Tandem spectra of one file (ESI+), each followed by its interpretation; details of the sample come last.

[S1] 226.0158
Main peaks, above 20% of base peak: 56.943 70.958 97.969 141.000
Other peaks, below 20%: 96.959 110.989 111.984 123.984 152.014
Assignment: Likely inorganic or metal-containing ion.

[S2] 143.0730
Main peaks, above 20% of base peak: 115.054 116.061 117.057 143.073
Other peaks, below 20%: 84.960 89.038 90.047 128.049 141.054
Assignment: Losses from the precursor: HCN to 116.061. Small ions: 128.049 C9H6N+, 115.054 C9H7+.

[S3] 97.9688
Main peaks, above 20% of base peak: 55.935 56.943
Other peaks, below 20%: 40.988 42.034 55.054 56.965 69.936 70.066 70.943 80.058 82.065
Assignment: Likely inorganic or metal-containing ion.

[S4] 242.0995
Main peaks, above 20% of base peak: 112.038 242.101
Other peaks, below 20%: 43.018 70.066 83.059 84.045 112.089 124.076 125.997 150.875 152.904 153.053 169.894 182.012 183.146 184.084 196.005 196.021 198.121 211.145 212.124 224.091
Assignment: Small ions: 84.045 C4H6NO+, 43.018 C2H3O+. Often a marker: 84.045 (glutamate or glutamine fragment); isomers are possible.

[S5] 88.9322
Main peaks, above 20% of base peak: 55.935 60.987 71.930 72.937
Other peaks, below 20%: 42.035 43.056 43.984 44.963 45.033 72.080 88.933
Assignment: Likely inorganic or metal-containing ion.

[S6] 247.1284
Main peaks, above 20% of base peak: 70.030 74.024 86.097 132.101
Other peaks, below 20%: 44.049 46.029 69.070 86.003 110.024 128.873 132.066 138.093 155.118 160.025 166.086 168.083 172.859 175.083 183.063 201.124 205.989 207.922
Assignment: Small ions: 155.118 C8H15N2O+, 86.097 C5H12N+, 69.070 C5H9+, 44.049 C2H6N+. Often a marker: 86.097 (leucine or isoleucine immonium); isomers are possible.

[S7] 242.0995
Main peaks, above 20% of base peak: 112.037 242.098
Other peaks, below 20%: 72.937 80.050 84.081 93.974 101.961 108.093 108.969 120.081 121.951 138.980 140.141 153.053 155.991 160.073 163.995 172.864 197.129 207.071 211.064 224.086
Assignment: Small ions: 84.081 C5H10N+, 80.050 C5H6N+. Often a marker: 84.081 (lysine or pipecolate immonium); isomers are possible.

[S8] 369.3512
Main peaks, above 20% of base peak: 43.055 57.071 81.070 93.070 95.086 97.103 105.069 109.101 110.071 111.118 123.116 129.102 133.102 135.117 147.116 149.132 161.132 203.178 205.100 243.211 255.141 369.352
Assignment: Small ions: 161.132 C12H17+, 149.132 C11H17+, 147.116 C11H15+, 135.117 C10H15+, 133.102 C10H13+, 129.102 C6H13N2O+, 123.116 C9H15+, 109.101 C8H13+, 93.070 C7H9+, 81.070 C6H9+, 43.055 C3H7+.

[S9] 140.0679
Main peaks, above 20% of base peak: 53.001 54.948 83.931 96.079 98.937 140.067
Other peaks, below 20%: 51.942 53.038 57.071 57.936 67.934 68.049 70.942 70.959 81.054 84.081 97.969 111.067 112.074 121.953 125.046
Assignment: Best ion formula, uncertain: C5H11NNaO2+. The call may need more than this one scan.

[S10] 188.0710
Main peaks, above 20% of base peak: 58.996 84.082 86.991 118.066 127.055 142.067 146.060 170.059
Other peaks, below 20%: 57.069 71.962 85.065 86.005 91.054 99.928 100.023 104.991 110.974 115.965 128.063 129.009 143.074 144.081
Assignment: The ion is C11H10NO2+.

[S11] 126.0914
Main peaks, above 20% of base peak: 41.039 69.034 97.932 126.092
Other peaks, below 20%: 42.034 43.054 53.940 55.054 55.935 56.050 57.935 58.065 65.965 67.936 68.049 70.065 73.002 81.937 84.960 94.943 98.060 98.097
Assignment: Best ion formula, uncertain: C7H12NO+. The call may need more than this one scan.
Fragment ions: 41.039 C3H5+ (loss of C4H7NO) | 42.034 C2H4N+ (loss of C5H8O) | 43.054 C3H7+ (loss of C4H5NO) | 55.054 C4H7+ (loss of C3H5NO) | 56.050 C3H6N+ (loss of C4H6O) | 58.065 C3H8N+ (loss of C4H4O) | 69.034 C4H5O+ (loss of C3H7N) | 70.065 C4H8N+ (loss of C3H4O) | 98.060 C5H8NO+ (loss of C2H4) | 98.097 C6H12N+ (loss of CO) | 126.092 C7H12NO+ (precursor)

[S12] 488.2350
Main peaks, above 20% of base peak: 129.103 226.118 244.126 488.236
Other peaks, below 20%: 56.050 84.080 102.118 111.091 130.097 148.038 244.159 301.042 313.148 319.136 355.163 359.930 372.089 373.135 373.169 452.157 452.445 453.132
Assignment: Tentatively Ac-SDKP, CC(=O)NC(CO)C(=O)NC(CC(=O)O)C(=O)NC(CCCCN)C(=O)N1CCCC1C(=O)O or a related isomer (C20H33N5O9, [M+H]+). Likely class: Polypeptides.
Structure candidates for C20H33N5O9 [M+H]+, most likely first: Ac-SDKP, CC(=O)NC(CO)C(=O)NC(CC(=O)O)C(=O)NC(CCCCN)C(=O)N1CCCC1C(=O)O 0.62 | not listed 0.38
Fragment ions: 56.050 C3H6N+ | 84.080 C5H10N+ | 111.091 C6H11N2+ | 129.103 C6H13N2O+ | 226.118 C10H16N3O3+ | 488.236 C20H34N5O9+ (precursor)

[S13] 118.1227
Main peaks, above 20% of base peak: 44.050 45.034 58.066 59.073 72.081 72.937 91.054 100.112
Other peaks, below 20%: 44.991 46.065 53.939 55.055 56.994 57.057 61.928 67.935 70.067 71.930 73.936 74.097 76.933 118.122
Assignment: Likely N,N-Diethylethanolamine, CCN(CC)CCO (C6H15NO, [M+H]+).
Structure candidates for C6H15NO [M+H]+, most likely first: N,N-Diethylethanolamine, CCN(CC)CCO 0.78 | not listed 0.22
Fragment ions: 44.050 C2H6N+ (loss of C4H10O) | 45.034 C2H5O+ (loss of C4H11N) | 46.065 C2H8N+ (loss of C4H8O) | 55.055 C4H7+ (loss of C2H9NO) | 58.066 C3H8N+ (loss of C3H8O) | 72.081 C4H10N+ (loss of C2H6O) | 74.097 C4H12N+ (loss of C2H4O) | 100.112 C6H14N+ (loss of H2O) | 118.122 C6H16NO+ (precursor)

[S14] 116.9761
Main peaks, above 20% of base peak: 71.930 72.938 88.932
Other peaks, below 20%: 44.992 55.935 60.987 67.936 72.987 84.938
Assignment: Likely inorganic or metal-containing ion.

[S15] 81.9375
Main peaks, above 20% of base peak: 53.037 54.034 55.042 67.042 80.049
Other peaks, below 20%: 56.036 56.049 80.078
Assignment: Not annotated.

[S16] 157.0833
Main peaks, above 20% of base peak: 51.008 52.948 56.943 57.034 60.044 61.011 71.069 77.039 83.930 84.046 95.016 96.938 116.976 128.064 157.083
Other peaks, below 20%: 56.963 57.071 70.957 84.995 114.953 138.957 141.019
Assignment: Not annotated.

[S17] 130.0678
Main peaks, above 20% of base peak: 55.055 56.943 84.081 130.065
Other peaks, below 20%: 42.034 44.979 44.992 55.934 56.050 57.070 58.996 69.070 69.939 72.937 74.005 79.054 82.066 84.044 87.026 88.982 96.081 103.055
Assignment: Best ion formula, uncertain: C6H12NS+. The call may need more than this one scan. Some main peaks are unassigned, so the spectrum may be mixed.

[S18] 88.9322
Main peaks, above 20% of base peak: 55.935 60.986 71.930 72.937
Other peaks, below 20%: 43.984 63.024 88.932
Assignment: Likely inorganic or metal-containing ion.

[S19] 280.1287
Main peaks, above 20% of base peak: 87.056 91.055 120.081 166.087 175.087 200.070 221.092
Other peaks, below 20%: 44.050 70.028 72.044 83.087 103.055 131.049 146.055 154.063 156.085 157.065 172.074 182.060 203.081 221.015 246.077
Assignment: Likely asparaginyl-phenylalanine, NC(=O)CC(N)C(=O)NC(Cc1ccccc1)C(=O)O or a close isomer (C13H17N3O4, [M+H]+).
Structure candidates for C13H17N3O4 [M+H]+, most likely first: asparaginyl-phenylalanine, NC(=O)CC(N)C(=O)NC(Cc1ccccc1)C(=O)O 0.76 | not listed 0.24
Fragment ions: 44.050 C2H6N+ | 70.028 C3H4NO+ | 72.044 C3H6NO+ | 87.056 C3H7N2O+ | 120.081 C8H10N+ | 131.049 C9H7O+ | 146.055 C4H8N3O3+ | 157.065 C11H9O+ | 175.087 C10H11N2O+ | 182.060 C12H8NO+ (loss of CH10N2O3) | 200.070 C12H10NO2+ (loss of CH8N2O2) | 203.081 C11H11N2O2+ (loss of C2H7NO2) | 221.092 C11H13N2O3+ (loss of C2H5NO)

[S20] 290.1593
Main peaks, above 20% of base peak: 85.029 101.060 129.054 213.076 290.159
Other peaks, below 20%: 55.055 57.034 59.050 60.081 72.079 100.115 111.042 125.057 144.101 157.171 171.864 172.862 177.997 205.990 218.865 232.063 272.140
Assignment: Tentatively the lipid CAR 6:1;O2 (C13H23NO6, [M+H]+).
Fragment ions: 59.050 C3H7O+ | 60.081 C3H10N+ | 85.029 C4H5O2+ | 101.060 C5H9O2+ | 129.054 C6H9O3+ | 144.101 C7H14NO2+ | 213.076 C10H13O5+ (loss of C3H11NO) | 290.159 C13H24NO6+ (precursor)

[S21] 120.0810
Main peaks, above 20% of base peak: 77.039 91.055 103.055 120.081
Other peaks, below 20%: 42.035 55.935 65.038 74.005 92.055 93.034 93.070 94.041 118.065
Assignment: Losses from the precursor: NH3 to 103.055. Small ions: 91.055 C7H7+, 65.038 C5H5+. Often a marker: 91.055 (benzyl or tropylium); isomers are possible.

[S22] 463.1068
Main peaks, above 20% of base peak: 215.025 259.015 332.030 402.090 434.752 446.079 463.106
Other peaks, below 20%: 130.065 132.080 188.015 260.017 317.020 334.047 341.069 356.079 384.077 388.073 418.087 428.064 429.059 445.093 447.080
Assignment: Losses from the precursor: NH3 to 446.079. Small ions: 130.065 C9H8N+.

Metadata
Organism or sample type: Homo sapiens
MS platform: 6545 Q-TOF LC/MS
Data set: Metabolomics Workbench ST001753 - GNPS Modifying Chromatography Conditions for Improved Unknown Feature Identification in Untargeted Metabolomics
Keywords: GNPS
Repository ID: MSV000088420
